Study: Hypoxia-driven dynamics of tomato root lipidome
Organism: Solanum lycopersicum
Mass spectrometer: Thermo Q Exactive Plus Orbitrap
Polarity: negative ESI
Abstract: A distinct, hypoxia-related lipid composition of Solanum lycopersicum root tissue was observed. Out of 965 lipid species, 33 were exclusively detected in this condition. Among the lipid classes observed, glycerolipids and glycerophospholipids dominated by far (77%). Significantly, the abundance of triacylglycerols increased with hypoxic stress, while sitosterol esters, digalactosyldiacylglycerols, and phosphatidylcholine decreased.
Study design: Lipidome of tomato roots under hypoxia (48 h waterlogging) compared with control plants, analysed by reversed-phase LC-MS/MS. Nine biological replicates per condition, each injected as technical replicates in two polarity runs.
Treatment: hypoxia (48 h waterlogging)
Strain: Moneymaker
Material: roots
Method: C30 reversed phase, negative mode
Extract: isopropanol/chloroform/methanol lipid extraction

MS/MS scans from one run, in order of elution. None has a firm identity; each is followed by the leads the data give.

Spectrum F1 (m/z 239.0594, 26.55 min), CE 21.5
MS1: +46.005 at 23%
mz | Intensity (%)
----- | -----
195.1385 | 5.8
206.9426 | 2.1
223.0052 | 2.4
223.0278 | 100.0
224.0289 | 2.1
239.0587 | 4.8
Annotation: Candidate ion formulas, none certain: C8H15O6S- 0.62; C11H12ClN2O2- 0.18. The first would be C8H16O6S as [M-H]-. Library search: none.

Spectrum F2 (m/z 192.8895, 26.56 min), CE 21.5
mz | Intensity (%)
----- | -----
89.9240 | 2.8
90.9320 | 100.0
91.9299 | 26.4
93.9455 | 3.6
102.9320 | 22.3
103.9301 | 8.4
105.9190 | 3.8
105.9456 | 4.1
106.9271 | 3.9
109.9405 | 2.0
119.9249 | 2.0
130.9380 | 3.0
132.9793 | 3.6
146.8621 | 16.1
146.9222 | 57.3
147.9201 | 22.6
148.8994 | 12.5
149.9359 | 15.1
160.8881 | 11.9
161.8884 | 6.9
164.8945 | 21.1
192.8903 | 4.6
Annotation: Reads as inorganic or metal-containing ion. The spectrum may be mixed.

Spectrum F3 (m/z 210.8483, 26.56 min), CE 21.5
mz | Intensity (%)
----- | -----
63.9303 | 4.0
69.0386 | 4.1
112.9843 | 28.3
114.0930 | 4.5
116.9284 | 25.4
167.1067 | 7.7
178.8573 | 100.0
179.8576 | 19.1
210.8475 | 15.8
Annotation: Reads as inorganic or metal-containing ion. The spectrum may be mixed.

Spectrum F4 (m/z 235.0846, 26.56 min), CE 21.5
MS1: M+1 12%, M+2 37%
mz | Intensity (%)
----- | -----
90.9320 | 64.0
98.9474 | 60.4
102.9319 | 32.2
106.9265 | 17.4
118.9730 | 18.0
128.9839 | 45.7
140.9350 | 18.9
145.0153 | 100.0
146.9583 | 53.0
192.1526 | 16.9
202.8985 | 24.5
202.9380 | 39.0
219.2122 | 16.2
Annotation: Reads as inorganic or metal-containing ion. A better scan would help confirm this.

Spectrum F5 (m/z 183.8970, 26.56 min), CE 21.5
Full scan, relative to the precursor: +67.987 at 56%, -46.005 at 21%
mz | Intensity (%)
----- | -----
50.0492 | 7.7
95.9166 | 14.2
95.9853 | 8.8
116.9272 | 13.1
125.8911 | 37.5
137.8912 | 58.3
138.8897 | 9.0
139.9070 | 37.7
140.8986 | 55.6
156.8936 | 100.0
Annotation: Reads as inorganic or metal-containing ion.

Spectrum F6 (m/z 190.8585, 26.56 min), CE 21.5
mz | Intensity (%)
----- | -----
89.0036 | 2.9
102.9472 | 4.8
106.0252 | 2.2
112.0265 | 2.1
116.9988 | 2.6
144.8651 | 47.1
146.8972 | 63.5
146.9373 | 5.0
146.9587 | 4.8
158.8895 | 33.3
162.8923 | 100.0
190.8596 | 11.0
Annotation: Reads as inorganic or metal-containing ion. The spectrum may be mixed.

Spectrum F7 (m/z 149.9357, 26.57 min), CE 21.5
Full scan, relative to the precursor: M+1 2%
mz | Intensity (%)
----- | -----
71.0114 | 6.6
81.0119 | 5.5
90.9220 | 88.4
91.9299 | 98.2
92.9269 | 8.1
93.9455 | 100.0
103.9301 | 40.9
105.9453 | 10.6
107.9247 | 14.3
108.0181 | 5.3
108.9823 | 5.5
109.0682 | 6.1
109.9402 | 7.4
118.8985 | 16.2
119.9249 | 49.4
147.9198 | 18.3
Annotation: Reads as inorganic or metal-containing ion.

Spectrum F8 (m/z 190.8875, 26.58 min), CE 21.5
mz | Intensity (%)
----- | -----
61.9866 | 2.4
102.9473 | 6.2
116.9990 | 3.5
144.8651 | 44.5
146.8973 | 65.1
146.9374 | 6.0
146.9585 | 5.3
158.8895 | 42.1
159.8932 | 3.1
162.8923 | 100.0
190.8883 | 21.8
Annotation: Reads as inorganic or metal-containing ion. The spectrum may be mixed.

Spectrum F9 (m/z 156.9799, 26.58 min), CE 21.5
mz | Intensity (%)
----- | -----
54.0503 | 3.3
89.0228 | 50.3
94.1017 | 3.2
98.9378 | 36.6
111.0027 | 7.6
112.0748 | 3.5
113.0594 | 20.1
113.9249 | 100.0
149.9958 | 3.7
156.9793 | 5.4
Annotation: Reads as inorganic or metal-containing ion. A better scan would help confirm this. The spectrum may be mixed.

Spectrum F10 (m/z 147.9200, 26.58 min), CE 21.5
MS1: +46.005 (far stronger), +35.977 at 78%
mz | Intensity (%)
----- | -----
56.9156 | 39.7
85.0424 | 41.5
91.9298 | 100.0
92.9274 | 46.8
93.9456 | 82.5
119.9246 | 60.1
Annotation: Reads as inorganic or metal-containing ion. A better scan would help confirm this.

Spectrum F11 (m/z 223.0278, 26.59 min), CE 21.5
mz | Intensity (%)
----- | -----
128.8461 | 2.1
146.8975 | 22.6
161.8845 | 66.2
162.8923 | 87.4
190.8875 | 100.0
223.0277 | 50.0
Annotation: Reads as inorganic or metal-containing ion. The spectrum may be mixed.

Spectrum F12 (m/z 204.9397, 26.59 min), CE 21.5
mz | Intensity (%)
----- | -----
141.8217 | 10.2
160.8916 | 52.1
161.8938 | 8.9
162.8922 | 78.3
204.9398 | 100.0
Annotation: Reads as inorganic or metal-containing ion. A better scan would help confirm this.

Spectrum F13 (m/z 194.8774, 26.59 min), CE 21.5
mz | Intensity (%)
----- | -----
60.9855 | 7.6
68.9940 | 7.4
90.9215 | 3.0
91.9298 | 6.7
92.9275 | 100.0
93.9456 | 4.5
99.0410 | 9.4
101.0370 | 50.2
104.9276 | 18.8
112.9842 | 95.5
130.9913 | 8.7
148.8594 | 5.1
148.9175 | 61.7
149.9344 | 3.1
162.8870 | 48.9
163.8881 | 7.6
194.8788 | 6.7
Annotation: Reads as inorganic or metal-containing ion. The spectrum may be mixed.

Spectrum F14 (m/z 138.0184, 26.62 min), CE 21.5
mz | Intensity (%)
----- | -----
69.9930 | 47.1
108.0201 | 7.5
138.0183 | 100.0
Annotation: Reads as inorganic or metal-containing ion. A better scan would help confirm this.

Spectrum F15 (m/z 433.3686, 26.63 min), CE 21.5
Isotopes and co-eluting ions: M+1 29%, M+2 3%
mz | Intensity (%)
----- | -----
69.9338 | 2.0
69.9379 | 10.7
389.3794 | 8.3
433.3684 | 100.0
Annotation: Ion formula probably C28H49O3-.

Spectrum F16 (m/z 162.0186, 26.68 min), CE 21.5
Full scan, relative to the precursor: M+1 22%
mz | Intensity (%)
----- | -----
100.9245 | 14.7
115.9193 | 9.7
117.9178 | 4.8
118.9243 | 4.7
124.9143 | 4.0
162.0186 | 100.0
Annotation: Reads as inorganic or metal-containing ion.
